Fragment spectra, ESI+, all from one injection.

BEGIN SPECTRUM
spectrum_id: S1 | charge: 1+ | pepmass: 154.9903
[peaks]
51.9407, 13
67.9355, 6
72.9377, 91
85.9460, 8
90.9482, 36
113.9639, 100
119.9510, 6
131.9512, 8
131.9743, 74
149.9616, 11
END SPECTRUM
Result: Reads as inorganic or metal-containing ion. Estimated probability 0.80. Retention time: 0.4 min.

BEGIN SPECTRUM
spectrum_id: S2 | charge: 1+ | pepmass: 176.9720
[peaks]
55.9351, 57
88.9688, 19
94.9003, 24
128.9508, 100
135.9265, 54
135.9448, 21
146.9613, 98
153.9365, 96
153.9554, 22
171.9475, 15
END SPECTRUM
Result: Reads as inorganic or metal-containing ion. Estimated probability 0.80. Retention time: 0.4 min.

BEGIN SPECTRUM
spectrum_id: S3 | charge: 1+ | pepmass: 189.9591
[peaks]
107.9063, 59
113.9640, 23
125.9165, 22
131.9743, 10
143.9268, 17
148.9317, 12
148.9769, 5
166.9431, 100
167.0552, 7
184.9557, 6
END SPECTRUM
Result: Reads as inorganic or metal-containing ion. Estimated probability 0.80. Retention time: 0.5 min.

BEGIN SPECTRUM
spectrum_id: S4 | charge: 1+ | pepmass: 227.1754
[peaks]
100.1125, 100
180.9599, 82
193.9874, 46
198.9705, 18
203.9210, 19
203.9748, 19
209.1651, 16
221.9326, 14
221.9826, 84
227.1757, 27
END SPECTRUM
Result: Ion formula C12H23N2O2+; adduct and structure open. A better scan would help confirm this. Some main peaks are unassigned, so the spectrum may be mixed. Retention time: 0.5 min.

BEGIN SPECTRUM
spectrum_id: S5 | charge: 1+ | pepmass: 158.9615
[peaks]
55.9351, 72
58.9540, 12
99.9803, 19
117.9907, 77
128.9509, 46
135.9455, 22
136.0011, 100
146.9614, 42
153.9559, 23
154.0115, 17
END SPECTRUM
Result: Reads as inorganic or metal-containing ion. Estimated probability 0.80. Retention time: 0.5 min.

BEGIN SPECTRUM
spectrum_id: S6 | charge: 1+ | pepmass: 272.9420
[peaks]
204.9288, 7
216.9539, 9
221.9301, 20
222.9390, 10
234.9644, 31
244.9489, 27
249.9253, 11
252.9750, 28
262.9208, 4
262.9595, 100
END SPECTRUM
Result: Reads as inorganic or metal-containing ion. Estimated probability 0.80. Retention time: 0.5 min.

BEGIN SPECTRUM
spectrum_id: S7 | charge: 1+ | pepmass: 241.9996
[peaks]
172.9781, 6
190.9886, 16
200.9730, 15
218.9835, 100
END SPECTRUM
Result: Reads as inorganic or metal-containing ion. Estimated probability 0.80. Retention time: 0.5 min.

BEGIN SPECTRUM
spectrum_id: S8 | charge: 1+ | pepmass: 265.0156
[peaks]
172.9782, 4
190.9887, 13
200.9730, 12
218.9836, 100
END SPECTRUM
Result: Reads as metal adduct ion. Estimated probability 0.66. Retention time: 0.5 min.

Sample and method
Source given for the study: environmental samples
MS platform: Q Exactive
This injection: setting: shipboard incubation experiment; depth: 50m; method: LC-MS/MS positive mode, Q Exactive; material: seawater dissolved organic matter (PPL extract)
Dataset: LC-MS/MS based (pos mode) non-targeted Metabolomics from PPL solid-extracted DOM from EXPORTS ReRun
